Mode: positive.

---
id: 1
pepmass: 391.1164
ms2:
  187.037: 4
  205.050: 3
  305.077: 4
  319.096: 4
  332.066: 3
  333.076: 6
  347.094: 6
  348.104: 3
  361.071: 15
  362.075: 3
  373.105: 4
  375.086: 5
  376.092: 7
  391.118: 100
[M+H]+ of C23H18O6; best candidate, uncertain: COc1cc2c(cc1OC)-c1c(oc3c4c(ccc3c1=O)OC(C)(C)C=C4)C2=O. Likely class: Isoflavonoids. Retention 3.5 min.
Peak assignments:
- 187.037 = C11H7O3+
- 205.050 = C11H9O4+ (loss of C12H10O2)
- 319.096 = C20H15O4+ (loss of C3H4O2)
- 333.076 = C20H13O5+ (loss of C3H6O)
- 347.094 = C21H15O5+ (loss of C2H4O)
- 361.071 = C21H13O6+ (loss of C2H6)
- 373.105 = C23H17O5+ (loss of H2O)
- 375.086 = C22H15O6+ (loss of CH4)
- 391.118 = C23H19O6+ precursor
Possible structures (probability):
- COc1cc2c(cc1OC)-c1c(oc3c4c(ccc3c1=O)OC(C)(C)C=C4)C2=O as [M+H]+ 0.64
- C=C(C)C1Cc2c(ccc3c2OC2C(O)Oc4cc(OC)c(OC)cc4C2(O)C3=O)O1 as [M+H-2H2O]+ 0.10
- not listed 0.26

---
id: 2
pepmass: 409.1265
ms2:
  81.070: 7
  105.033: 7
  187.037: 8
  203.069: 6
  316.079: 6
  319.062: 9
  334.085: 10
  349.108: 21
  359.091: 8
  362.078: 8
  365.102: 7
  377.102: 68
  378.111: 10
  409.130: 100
Tentative composition C23H21O7+. This ion alone may not settle the call. Retention 3.5 min.
Peak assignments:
- 81.070 = C6H9+
- 105.033 = C7H5O+
- 187.037 = C11H7O3+
- 203.069 = C12H11O3+
- 319.062 = C19H11O5+ (loss of C4H10O2)
- 349.108 = C21H17O5+ (loss of C2H4O2)
- 359.091 = C22H15O5+ (loss of CH6O2)
- 365.102 = C21H17O6+ (loss of C2H4O)
- 377.102 = C22H17O6+ (loss of CH4O)
- 409.130 = C23H21O7+ precursor

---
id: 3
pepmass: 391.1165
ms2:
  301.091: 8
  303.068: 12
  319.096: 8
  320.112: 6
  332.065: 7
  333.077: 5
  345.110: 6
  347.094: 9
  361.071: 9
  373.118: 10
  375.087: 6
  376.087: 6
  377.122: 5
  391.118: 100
The ion is C23H19O6+. This scan alone may not settle the call. Retention 3.9 min.

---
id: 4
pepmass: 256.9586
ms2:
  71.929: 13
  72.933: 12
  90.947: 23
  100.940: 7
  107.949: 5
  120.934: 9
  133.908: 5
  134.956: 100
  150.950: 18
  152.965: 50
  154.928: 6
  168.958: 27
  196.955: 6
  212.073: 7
Likely inorganic or metal-containing ion. Retention 7.9 min.

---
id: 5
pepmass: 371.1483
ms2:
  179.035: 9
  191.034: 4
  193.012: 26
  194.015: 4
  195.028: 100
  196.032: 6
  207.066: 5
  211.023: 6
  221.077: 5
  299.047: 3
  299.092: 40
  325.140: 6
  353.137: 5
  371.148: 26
Likely formula C21H22O6 ([M+H]+, ion C21H23O6+). Retention 2.7 min.
Peak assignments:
- 179.035 = C9H7O4+ (loss of C12H16O2)
- 193.012 = C9H5O5+ (loss of C12H18O)
- 195.028 = C9H7O5+ (loss of C12H16O)
- 207.066 = C11H11O4+ (loss of C10H12O2)
- 211.023 = C9H7O6+ (loss of C12H16)
- 299.092 = C17H15O5+ (loss of C4H8O)
- 325.140 = C20H21O4+ (loss of CH2O2)
- 353.137 = C21H21O5+ (loss of H2O)
- 371.148 = C21H23O6+ precursor

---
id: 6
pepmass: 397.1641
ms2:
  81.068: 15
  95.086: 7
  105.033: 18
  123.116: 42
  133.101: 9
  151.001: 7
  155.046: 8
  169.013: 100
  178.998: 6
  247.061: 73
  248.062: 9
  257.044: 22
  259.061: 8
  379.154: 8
Tentative composition C21H26NaO6+. Retention 3.6 min.
Peak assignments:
- 95.086 = C7H11+
- 105.033 = C7H5O+
- 123.116 = C9H15+
- 133.101 = C10H13+
- 155.046 = C9H8NaO+
- 259.061 = C14H11O5+ (loss of C7H15NaO)
- 379.154 = C21H24NaO5+ (loss of H2O)

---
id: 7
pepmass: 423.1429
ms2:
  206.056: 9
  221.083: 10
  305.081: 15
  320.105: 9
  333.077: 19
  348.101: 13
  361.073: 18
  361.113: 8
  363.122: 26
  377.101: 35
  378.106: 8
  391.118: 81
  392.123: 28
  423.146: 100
Tentative composition C24H23O7+. Retention 3.9 min.
Peak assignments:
- 221.083 = C12H13O4+
- 305.081 = C19H13O4+ (loss of C5H10O3)
- 333.077 = C20H13O5+ (loss of C4H10O2)
- 361.073 = C21H13O6+ (loss of C3H10O)
- 363.122 = C22H19O5+ (loss of C2H4O2)
- 377.101 = C22H17O6+ (loss of C2H6O)
- 391.118 = C23H19O6+ (loss of CH4O)
- 423.146 = C24H23O7+ precursor
Possible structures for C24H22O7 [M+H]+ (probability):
- COc1cc2c(cc1OC)-c1c(oc3c4c(ccc3c1=O)OC(C)(C)C=C4)C(OC)O2 0.34
- C=C(C)C1Cc2c(ccc3c(=O)c4c(oc23)C(OC)Oc2cc(OC)c(OC)cc2-4)O1 (in silico) 0.03
- not listed 0.63

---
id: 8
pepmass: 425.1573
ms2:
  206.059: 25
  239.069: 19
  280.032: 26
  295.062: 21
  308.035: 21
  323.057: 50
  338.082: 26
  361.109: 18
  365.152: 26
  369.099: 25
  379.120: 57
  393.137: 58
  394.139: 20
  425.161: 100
Tentative composition C24H25O7+. This scan alone may not settle the call. Retention 3.7 min.
Peak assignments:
- 239.069 = C15H11O3+ (loss of C9H14O4)
- 295.062 = C17H11O5+ (loss of C7H14O2)
- 323.057 = C18H11O6+ (loss of C6H14O)
- 361.109 = C22H17O5+ (loss of C2H8O2)
- 369.099 = C20H17O7+ (loss of C4H8)
- 379.120 = C22H19O6+ (loss of C2H6O)
- 393.137 = C23H21O6+ (loss of CH4O)
- 425.161 = C24H25O7+ precursor

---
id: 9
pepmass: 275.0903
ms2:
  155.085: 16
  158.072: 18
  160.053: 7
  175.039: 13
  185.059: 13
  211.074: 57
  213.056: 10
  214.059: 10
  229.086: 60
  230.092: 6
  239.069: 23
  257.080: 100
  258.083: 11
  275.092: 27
Likely formula C15H14O5 ([M+H]+, ion C15H15O5+). Retention 2.7 min.
Peak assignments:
- 155.085 = C12H11+ (loss of C3H4O5)
- 175.039 = C10H7O3+ (loss of C5H8O2)
- 185.059 = C12H9O2+ (loss of C3H6O3)
- 211.074 = C14H11O2+ (loss of CH2O2 + H2O)
- 213.056 = C13H9O3+ (loss of C2H6O2)
- 229.086 = C14H13O3+ (loss of CH2O2)
- 239.069 = C15H11O3+ (loss of 2 H2O)
- 257.080 = C15H13O4+ (loss of H2O)
- 275.092 = C15H15O5+ precursor

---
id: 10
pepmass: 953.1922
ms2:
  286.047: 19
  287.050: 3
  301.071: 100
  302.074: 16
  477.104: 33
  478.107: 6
Tentative composition C44H41O24+. Retention 2.3 min.
Peak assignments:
- 301.071 = C16H13O6+
Possible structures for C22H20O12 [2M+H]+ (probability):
- Chrysoeriol glucuronide, COc1cc(-c2cc(=O)c3c(O)cc(OC4OC(C(=O)O)C(O)C(O)C4O)cc3o2)ccc1O 0.10
- Diosmetin 7-glucuronide, COc1ccc(-c2cc(=O)c3c(O)cc(OC4OC(C(=O)O)C(O)C(O)C4O)cc3o2)cc1O 0.06
- 6-O-Methylscutellarin, COc1c(OC2OC(C(=O)O)C(O)C(O)C2O)cc2oc(-c3ccc(O)cc3)cc(=O)c2c1O 0.05
- not listed 0.79

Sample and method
Instrument: Maxis II HD Bruker q-TOF
Material: 4-[(3S)-7-hydroxy-8-(3-methylbut-2-enyl)-3,4-dihydro-2H-chromen-3-yl]benzene-1,3-diol
Run type: standard
Dataset: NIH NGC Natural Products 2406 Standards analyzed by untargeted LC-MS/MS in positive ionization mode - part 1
